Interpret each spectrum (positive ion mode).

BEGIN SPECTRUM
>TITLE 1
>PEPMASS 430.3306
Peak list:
58.0419 [10]
67.9763 [5]
67.9803 [21]
73.0287 [43] <C3H5O2+>
73.0651 [8]
80.0545 [20]
81.0336 [17] <C5H5O+>
82.0653 [8]
83.0495 [5]
87.0440 [39] <C4H7O2+>
89.0597 [136]
90.0630 [9]
95.0854 [7]
100.0754 [50] <C5H10NO+>
102.0673 [22]
103.0386 [7]
107.0855 [5]
110.0599 [14] <C6H8NO+>
128.0704 [229] <C6H10NO2+>
133.0858 [59]
134.0894 [9]
137.0955 [6]
140.1068 [16] <C8H14NO+>
145.1013 [5]
147.1167 [10] <C11H15+>
156.1017 [13] <C8H14NO2+>
159.1152 [8]
161.1323 [42] <C12H17+>
177.1116 [33]
178.1154 [5]
199.1242 [9]
221.1385 [12]
255.2108 [23] <C19H27+>
273.2207 [16] <C19H29O+>
430.3311 [999] <precursor>
END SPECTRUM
Ion formula probably C27H44NO3+. This ion alone may not settle the call. The spectrum may be mixed. Eluted at 9.2 min. CE 30.

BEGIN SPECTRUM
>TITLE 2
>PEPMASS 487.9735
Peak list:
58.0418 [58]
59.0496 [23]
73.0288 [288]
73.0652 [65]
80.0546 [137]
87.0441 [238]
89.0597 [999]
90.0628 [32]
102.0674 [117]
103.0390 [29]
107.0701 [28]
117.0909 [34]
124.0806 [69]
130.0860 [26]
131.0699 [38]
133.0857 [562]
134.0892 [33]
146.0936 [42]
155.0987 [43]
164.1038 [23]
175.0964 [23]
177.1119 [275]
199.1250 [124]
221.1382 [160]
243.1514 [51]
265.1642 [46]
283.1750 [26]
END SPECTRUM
Likely multiply charged ion. This ion alone may not settle the call. The spectrum may be mixed. Eluted at 9.6 min. CE 30.

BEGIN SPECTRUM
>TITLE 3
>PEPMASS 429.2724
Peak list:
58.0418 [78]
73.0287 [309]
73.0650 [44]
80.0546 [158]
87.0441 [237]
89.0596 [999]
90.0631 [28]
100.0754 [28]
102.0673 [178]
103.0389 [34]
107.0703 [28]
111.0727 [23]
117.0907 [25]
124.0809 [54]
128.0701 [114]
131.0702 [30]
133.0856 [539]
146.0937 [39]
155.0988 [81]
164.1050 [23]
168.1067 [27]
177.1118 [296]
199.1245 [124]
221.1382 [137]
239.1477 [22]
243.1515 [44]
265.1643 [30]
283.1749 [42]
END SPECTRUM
Likely multiply charged ion. This ion alone may not settle the call. The spectrum may be mixed. Eluted at 9.2 min. CE 30.

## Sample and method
Mass spectrometer: Thermo Scientific Q Exactive Plus
